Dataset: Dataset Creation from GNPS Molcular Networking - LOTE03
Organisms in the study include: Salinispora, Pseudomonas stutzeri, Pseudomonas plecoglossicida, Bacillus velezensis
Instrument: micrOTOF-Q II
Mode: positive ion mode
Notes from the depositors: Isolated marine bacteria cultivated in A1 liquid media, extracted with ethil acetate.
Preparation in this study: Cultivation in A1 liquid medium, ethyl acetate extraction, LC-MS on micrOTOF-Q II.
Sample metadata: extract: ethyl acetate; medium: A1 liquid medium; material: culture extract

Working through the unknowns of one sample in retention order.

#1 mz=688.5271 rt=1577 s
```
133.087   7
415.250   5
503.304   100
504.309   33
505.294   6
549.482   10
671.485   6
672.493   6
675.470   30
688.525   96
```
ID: Formula candidates: C38H75NO7P+ 0.22.

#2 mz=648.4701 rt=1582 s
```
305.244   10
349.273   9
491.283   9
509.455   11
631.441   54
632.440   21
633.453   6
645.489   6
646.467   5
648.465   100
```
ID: The ion is C34H66NO10+. This scan alone may not settle the call.
Fragment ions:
  m/z 349.273 C22H37O3+
  m/z 491.283 C24H43O10+
  m/z 509.455 C32H61O4+
  m/z 631.441 C34H63O10+
  m/z 632.440 C33H62NO10+
  m/z 648.465 precursor

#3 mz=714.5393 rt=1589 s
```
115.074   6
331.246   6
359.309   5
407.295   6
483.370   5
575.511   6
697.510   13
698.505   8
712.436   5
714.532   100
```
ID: Mass differences fit NH3 to 697.510. Formula candidates: C42H72N3O6+ 0.11.

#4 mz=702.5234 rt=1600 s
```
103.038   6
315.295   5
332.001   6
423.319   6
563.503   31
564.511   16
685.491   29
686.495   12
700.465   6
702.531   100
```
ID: Mass differences fit NH3 to 685.491. Fragments with one fitting formula: 103.038 C4H7O3+.

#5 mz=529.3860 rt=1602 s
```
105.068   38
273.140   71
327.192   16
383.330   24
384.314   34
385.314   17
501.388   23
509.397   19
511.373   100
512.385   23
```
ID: Mass differences fit H2O to 511.373, CO to 501.388.

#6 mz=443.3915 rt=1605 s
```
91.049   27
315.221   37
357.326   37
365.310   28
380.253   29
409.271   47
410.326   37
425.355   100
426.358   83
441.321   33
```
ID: Unassigned.

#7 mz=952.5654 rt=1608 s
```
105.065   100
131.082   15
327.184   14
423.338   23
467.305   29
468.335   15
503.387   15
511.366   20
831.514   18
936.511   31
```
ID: Fragments with one fitting formula: 105.065 C3H9N2O2+.

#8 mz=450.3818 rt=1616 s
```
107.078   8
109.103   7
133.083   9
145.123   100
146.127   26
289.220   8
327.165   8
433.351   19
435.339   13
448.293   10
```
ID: Ion formula probably C24H52NO6+.
Fragment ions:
  m/z 145.123 C8H17O2+
  m/z 433.351 C24H49O6+

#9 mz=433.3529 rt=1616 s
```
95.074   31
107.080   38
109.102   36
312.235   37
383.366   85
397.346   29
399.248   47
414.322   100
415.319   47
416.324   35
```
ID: Mass differences fit NH3 to 416.324. Fragments with one fitting formula: 109.102 C8H13+, 107.080 C3H11N2O2+.

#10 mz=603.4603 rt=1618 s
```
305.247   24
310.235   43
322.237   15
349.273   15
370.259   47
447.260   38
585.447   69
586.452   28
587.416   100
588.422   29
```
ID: Mass differences fit H2O to 585.447. Formula candidates: C39H59N2O3+ 0.19.

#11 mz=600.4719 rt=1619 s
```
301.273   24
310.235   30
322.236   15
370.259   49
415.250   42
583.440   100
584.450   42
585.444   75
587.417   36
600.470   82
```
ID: Ion formula probably C30H66NO10+. This scan alone may not settle the call.
Fragment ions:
  m/z 301.273 C18H37O3+
  m/z 310.235 C18H32NO3+
  m/z 322.236 C19H32NO3+
  m/z 415.250 C18H39O10+
  m/z 583.440 C30H63O10+
  m/z 600.470 precursor

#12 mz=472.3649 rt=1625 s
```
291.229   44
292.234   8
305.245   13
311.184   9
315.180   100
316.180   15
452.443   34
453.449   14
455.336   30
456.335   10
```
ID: Likely formula C26H46O6 ([M+NH4]+, ion C26H50NO6+).
Fragment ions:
  m/z 315.180 C16H27O6+
  m/z 455.336 C26H47O6+
  m/z 456.335 C25H46NO6+

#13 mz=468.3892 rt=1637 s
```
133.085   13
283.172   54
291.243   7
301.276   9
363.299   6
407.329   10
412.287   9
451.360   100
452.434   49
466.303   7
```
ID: The ion is C24H54NO7+. This scan alone may not settle the call.

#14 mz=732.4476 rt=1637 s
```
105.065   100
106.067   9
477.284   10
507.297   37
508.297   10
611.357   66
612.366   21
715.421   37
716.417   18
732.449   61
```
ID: Mass differences fit NH3 to 715.421. Formula candidates: C40H66N3O5S2+ 0.43.

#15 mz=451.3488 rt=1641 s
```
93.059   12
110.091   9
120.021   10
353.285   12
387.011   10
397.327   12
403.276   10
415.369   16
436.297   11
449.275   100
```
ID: Mass differences fit HCl to 415.369.

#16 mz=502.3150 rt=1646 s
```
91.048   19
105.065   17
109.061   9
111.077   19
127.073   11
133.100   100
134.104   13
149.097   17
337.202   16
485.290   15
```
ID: Mass differences fit NH3 to 485.290. Fragments with one fitting formula: 105.065 C3H9N2O2+.

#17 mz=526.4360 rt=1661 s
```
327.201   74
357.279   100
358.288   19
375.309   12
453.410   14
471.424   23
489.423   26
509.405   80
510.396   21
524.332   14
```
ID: Mass differences fit NH3 to 509.405.

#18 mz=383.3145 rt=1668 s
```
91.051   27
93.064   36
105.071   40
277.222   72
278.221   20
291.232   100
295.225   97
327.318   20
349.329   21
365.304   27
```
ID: Mass differences fit H2O to 365.304. Fragments with one fitting formula: 105.071 C8H9+.

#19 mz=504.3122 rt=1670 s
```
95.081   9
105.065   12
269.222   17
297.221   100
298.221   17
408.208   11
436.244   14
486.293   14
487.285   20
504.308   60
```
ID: Mass differences fit NH3 to 487.285. Formula candidates: C24H46N3O6S+ 0.27; C27H42N3O6+ 0.08.

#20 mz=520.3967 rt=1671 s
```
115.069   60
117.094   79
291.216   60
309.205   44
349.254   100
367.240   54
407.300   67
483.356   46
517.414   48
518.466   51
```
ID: No annotation.

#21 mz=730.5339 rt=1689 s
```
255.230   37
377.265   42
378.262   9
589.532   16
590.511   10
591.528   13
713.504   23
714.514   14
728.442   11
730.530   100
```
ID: Mass differences fit NH3 to 713.504. Formula candidates: C42H72N3O7+ 0.10.

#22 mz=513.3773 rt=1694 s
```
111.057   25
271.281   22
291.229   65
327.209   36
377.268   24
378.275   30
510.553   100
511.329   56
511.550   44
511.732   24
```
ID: Ion formula probably C29H53O7+. This ion alone may not settle the call. Some main peaks are unassigned, so the spectrum may be mixed.

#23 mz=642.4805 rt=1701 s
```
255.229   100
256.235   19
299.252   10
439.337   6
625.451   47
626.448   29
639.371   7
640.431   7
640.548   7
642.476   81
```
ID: The ion is C32H68NO11+. This scan alone may not settle the call.

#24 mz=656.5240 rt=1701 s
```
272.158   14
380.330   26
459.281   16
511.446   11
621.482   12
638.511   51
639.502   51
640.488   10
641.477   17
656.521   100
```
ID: Mass differences fit H2O to 638.511, H2O + NH3 to 621.482. Formula candidates: C41H70NO5+ 0.72. Under C41H70NO5+: assigned ions: 640.488 C40H66NO5+, 639.502 C41H67O5+, 638.511 C41H68NO4+, 380.330 C27H42N+.

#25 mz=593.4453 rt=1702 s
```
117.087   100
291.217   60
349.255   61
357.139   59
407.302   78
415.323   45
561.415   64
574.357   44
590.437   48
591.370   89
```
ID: Mass differences fit CH4O to 561.415.

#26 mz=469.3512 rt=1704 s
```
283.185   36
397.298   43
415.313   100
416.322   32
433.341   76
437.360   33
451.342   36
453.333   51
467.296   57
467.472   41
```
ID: Mass differences fit H2O to 451.342.

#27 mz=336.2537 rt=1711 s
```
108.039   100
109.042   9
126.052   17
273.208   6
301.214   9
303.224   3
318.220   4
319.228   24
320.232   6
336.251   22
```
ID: Mass differences fit NH3 to 319.228. Formula candidates: C15H34N3O5+ 0.24.

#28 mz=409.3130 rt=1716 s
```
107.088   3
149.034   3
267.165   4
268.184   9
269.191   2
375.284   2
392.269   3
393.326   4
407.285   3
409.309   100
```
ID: Unassigned.

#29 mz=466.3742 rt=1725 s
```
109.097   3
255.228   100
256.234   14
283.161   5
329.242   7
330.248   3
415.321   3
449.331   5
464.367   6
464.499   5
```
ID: The ion is C24H52NO7+. This scan alone may not settle the call. Some main peaks are unassigned, so the spectrum may be mixed.

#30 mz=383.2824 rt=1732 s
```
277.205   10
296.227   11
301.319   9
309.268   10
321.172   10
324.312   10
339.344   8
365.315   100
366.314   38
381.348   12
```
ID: Ion formula probably C20H40NaO5+. This ion alone may not settle the call.

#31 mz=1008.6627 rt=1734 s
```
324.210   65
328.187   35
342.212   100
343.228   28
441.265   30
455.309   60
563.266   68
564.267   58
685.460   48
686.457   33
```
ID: Likely formula C51H89N7O13 ([M+H]+, ion C51H90N7O13+). This scan alone may not settle the call.
Fragment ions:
  m/z 324.210 C20H26N3O+
Structure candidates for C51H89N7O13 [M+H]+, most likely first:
  Surfactin A, CC(C)CCCCCCCC1CC(=O)NC(CCC(=O)O)C(=O)NC(CC(C)C)C(=O)NC(CC(C)C)C(=O)NC(C(C)C)C(=O)NC(CC(=O)O)C(=O)NC(CC(C)C)C(=O)NC(CC(C)C)C(=O)O1 (7%)
  CCC(C)C1NC(=O)C(CC(C)C)NC(=O)C(CC(=O)O)NC(=O)C(C(C)C)NC(=O)C(CC(C)C)NC(=O)C(CC(C)C)NC(=O)C(CCC(=O)O)NC(=O)CC(CCCCCCCC(C)C)OC1=O (3%)
  not listed (90%)

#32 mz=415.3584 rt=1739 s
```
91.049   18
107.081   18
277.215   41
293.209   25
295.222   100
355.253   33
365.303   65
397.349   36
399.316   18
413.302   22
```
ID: Mass differences fit H2O to 397.349. Fragments with one fitting formula: 107.081 C3H11N2O2+.

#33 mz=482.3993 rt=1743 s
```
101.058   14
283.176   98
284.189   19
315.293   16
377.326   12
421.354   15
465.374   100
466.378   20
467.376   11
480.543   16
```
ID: Mass differences fit NH3 to 465.374. Formula candidates: C27H52N3O4+ 0.43.

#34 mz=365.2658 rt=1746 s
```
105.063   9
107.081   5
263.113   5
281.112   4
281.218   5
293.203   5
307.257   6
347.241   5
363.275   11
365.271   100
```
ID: Fragments with one fitting formula: 107.081 C3H11N2O2+.
